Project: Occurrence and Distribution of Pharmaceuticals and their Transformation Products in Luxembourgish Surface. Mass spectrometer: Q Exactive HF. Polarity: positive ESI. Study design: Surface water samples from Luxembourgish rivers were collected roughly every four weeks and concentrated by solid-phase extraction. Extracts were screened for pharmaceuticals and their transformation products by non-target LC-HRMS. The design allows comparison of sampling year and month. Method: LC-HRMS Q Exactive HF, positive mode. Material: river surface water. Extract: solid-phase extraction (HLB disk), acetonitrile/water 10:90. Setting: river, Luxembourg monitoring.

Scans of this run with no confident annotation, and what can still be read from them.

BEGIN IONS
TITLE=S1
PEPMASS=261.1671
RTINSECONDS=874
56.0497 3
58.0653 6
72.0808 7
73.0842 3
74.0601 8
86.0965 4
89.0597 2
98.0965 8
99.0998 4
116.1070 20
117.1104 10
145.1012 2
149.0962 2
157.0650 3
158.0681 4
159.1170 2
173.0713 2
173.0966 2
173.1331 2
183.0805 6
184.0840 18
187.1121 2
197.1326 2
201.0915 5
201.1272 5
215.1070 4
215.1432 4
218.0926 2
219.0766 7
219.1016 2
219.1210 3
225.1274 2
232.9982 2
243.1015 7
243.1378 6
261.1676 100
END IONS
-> Losses from the precursor: C3H6 to 219.1210. Fragments with one fitting formula: 173.1331 C13H17+, 159.1170 C12H15+, 145.1012 C11H13+, 98.0965 C6H12N+, 86.0965 C5H12N+, 74.0601 C3H8NO+, 72.0808 C4H10N+, 58.0653 C3H8N+, 56.0497 C3H6N+. Commonly read as 86.0965 (leucine or isoleucine immonium), though other structures fit.

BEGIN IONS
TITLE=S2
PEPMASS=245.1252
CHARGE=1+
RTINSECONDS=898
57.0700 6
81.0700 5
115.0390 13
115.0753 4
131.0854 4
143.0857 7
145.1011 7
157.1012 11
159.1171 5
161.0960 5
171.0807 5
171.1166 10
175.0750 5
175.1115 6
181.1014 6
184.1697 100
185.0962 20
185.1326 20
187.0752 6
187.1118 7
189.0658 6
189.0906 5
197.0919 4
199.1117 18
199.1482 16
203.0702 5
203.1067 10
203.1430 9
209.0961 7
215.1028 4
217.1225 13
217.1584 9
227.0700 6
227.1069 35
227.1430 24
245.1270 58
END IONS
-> Ion formula probably C12H18N2NaO2+. This ion alone may not settle the call.

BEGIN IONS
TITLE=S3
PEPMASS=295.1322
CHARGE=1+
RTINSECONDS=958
89.0419 3
91.0543 3
107.0492 100 C7H7O+
118.9984 3
121.0285 4 C7H5O2+
175.0612 2
189.0911 10 C12H13O2+
199.0757 3
207.0652 27
209.1172 4
249.1122 11
249.1275 17 C18H17O+
277.1067 3
277.1226 12 C19H17O2+
295.1335 14 C19H19O3+ precursor
END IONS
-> Likely formula C19H18O3 ([M+H]+, ion C19H19O3+). Estimated probability 0.87.
Candidates for C19H18O3 [M+H]+, with the chance of each: 1,7-bis(4-hydroxyphenyl)hepta-4E-6E-dien-3-one, O=C(C=CC=Cc1ccc(O)cc1)CCc1ccc(O)cc1, p=0.31 | Phenylnannolone C, CCC(C=Cc1cccc(=O)o1)=CC=Cc1ccc(O)cc1, p=0.04 | something else, p=0.65
